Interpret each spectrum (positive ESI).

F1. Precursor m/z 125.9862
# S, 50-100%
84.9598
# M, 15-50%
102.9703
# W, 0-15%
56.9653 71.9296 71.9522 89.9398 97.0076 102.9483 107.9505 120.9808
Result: Likely calcium adduct ion: CaC3H4NO2+. Estimated probability 0.65. It comes off at 0.1 min.

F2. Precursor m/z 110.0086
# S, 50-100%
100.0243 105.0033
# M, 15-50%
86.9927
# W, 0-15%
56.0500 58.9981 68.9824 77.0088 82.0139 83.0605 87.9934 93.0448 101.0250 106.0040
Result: Likely magnesium adduct ion: MgC3H4NO2+. Estimated probability 0.96. It comes off at 0.2 min.

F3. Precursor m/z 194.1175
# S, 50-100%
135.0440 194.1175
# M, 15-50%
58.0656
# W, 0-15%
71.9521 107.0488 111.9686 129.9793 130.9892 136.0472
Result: [M]+ of C11H16NO2; a weak lead is (4-carboxyphenyl)methyl-trimethylazanium, C[N+](C)(C)Cc1ccc(C(=O)O)cc1 or something close to it. Estimated probability 0.52. It comes off at 0.0 min.
Structure candidates for C11H16NO2 [M]+, most likely first: (4-carboxyphenyl)methyl-trimethylazanium, C[N+](C)(C)Cc1ccc(C(=O)O)cc1, p=0.35 | (3-carboxyphenyl)methyl-trimethylazanium, C[N+](C)(C)Cc1cccc(C(=O)O)c1, p=0.06 | not listed, p=0.59
Fragment ions: 58.0656 = C3H8N+ | 107.0488 = C7H7O+ (loss of C4H9NO) | 135.0440 = C8H7O2+ (loss of C3H9N) | 194.1175 = C11H16NO2+ (precursor)

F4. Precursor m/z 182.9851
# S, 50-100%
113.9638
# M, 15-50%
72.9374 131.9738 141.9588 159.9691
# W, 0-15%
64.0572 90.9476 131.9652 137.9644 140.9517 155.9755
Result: Likely inorganic or metal-containing ion. Estimated probability 0.80. It comes off at 0.1 min.

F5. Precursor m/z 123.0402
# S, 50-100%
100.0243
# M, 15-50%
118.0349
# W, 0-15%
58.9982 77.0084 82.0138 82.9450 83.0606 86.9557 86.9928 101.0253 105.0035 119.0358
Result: Likely magnesium adduct ion: MgC4H7N2O+. Estimated probability 0.89. It comes off at 0.2 min.

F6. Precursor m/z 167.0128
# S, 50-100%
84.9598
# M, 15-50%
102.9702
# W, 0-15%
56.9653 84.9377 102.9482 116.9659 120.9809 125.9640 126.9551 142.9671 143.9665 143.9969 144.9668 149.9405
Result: Likely inorganic or metal-containing ion. Estimated probability 0.80. It comes off at 0.1 min.

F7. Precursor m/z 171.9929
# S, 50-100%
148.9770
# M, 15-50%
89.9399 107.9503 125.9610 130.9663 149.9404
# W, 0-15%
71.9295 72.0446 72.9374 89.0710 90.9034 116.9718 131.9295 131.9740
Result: Likely inorganic or metal-containing ion. Estimated probability 0.80. It comes off at 0.1 min.

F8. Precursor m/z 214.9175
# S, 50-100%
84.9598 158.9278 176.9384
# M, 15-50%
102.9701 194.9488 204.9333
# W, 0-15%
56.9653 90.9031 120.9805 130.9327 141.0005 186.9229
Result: Likely inorganic or metal-containing ion. Estimated probability 0.80. It comes off at 0.2 min.

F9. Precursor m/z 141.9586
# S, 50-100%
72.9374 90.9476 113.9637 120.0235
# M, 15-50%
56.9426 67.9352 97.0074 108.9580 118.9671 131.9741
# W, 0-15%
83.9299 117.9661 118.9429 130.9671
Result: Likely inorganic or metal-containing ion. Estimated probability 0.80. It comes off at 0.0 min.

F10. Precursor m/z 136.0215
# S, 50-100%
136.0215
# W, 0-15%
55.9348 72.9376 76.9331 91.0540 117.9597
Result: Likely inorganic or metal-containing ion. Estimated probability 0.80. It comes off at 0.1 min.

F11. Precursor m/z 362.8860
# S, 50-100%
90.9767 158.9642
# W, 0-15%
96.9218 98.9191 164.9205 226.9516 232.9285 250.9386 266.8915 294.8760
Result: Likely inorganic or metal-containing ion. Estimated probability 0.80. It comes off at 0.2 min.

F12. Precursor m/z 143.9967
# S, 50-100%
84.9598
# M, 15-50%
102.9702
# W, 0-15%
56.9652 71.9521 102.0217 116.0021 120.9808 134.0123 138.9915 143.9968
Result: Likely calcium adduct ion: CaC4H5N2Na+. Estimated probability 0.80. It comes off at 0.2 min.

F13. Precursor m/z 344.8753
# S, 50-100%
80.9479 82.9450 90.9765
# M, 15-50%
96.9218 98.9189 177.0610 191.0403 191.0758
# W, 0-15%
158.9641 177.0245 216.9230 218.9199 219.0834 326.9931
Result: Likely inorganic or metal-containing ion. Estimated probability 0.80. It comes off at 0.2 min.

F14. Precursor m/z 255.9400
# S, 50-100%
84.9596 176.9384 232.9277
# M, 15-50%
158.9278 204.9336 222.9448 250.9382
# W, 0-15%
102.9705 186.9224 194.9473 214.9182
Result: Likely inorganic or metal-containing ion. Estimated probability 0.80. It comes off at 0.2 min.

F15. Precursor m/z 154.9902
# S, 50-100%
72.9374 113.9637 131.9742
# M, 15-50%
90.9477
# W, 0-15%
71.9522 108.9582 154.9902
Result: Likely inorganic or metal-containing ion. Estimated probability 0.80. It comes off at 0.1 min.

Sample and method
Organism: Homo sapiens
Instrument: Q Exactive
Study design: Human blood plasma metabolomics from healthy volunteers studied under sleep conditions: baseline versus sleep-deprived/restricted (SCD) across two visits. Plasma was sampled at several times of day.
Clinical group: sleep deprivation
Material: blood plasma
Sampling clock time: 23:15
Time: Visit2
Method: C18 positive mode Q Exactive
Extract: methanol-water (4:1)
Study: ONR Primary - Human-Plasma
